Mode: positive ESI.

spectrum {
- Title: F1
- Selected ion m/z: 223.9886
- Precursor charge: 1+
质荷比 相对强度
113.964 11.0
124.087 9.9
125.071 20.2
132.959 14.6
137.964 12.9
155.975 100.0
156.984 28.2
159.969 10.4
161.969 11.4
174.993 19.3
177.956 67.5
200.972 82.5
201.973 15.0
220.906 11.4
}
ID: Likely inorganic or metal-containing ion. Retention 660 s.

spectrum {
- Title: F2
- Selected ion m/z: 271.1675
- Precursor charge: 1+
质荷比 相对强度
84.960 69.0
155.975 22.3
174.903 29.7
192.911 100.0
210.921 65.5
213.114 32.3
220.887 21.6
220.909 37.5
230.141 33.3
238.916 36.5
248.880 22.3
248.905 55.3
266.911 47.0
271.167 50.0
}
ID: Likely inorganic or metal-containing ion. Retention 660 s.

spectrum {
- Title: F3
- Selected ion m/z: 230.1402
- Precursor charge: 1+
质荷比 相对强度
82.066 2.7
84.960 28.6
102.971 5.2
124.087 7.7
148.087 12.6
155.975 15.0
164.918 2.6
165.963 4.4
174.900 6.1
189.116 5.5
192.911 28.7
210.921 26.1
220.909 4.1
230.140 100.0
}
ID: Fragments: 148.087 C8H10N3+, 124.087 C6H10N3+. Tentative composition C12H16N5+. Retention 660 s.

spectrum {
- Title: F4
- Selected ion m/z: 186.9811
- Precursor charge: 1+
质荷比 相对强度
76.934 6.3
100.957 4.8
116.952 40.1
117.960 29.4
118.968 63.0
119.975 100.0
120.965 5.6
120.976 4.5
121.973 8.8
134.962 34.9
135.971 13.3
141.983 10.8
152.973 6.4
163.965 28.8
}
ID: Likely inorganic or metal-containing ion. Retention 661 s.

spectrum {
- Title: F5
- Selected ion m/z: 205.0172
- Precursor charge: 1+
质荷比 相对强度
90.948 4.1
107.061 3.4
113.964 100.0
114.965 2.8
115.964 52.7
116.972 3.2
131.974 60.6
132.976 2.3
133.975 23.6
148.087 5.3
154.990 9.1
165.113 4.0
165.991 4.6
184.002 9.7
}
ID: Likely inorganic or metal-containing ion. Retention 661 s.

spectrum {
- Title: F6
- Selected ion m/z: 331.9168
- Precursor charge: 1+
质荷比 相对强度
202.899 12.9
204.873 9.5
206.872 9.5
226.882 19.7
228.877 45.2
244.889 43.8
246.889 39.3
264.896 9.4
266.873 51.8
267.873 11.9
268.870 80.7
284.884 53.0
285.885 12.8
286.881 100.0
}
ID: Likely inorganic or metal-containing ion. Retention 661 s.

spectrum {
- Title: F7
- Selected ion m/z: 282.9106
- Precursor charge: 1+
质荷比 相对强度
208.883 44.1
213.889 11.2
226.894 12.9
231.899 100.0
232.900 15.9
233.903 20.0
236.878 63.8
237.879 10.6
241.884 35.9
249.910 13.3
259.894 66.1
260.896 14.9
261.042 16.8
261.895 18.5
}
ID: Likely inorganic or metal-containing ion. Retention 662 s.

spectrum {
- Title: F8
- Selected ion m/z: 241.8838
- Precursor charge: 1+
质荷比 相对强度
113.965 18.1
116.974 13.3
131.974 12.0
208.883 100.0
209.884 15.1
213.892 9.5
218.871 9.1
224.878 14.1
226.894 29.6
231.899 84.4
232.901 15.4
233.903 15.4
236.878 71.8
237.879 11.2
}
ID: Likely inorganic or metal-containing ion. Retention 662 s.

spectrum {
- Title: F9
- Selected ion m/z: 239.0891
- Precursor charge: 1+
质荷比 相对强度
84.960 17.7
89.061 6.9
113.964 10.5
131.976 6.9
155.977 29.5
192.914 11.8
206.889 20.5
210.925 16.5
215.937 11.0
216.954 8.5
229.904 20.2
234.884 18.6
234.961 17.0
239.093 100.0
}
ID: Likely inorganic or metal-containing ion. This scan alone may not settle the call. Retention 662 s.

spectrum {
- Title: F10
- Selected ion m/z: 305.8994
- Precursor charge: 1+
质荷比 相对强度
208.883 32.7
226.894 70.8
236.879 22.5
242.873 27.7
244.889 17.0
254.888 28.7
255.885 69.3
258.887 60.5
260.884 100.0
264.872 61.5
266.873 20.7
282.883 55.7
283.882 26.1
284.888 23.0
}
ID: Likely inorganic or metal-containing ion. Retention 662 s.

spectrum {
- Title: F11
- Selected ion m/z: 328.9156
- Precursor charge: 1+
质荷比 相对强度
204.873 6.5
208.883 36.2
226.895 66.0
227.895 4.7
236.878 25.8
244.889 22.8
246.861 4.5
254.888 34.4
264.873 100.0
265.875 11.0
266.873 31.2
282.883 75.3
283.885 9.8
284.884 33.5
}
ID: Likely inorganic or metal-containing ion. Retention 663 s.

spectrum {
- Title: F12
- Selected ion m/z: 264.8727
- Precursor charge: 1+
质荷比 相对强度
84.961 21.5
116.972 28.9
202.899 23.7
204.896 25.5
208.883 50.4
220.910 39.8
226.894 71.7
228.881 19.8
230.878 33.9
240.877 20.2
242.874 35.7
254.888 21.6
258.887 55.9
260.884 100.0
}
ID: Likely inorganic or metal-containing ion. Retention 663 s.

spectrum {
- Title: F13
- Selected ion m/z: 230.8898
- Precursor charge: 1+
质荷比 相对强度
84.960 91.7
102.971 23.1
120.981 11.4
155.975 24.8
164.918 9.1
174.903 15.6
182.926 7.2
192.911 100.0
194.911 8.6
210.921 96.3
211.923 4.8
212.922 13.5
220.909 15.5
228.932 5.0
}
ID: Likely inorganic or metal-containing ion. Retention 663 s.

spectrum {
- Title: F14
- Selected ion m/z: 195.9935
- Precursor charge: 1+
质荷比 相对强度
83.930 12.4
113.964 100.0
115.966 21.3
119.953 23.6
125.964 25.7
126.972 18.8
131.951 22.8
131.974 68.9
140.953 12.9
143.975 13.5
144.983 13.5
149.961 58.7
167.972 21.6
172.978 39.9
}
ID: Likely inorganic or metal-containing ion. Retention 664 s.

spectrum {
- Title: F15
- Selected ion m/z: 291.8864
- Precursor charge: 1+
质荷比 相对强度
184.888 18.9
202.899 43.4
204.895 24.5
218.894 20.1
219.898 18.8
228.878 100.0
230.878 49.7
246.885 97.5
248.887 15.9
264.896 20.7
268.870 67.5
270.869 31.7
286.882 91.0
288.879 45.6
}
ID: Likely inorganic or metal-containing ion. Retention 664 s.

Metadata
Organism: Homo sapiens
Mass spectrometer: Q Exactive
Preparation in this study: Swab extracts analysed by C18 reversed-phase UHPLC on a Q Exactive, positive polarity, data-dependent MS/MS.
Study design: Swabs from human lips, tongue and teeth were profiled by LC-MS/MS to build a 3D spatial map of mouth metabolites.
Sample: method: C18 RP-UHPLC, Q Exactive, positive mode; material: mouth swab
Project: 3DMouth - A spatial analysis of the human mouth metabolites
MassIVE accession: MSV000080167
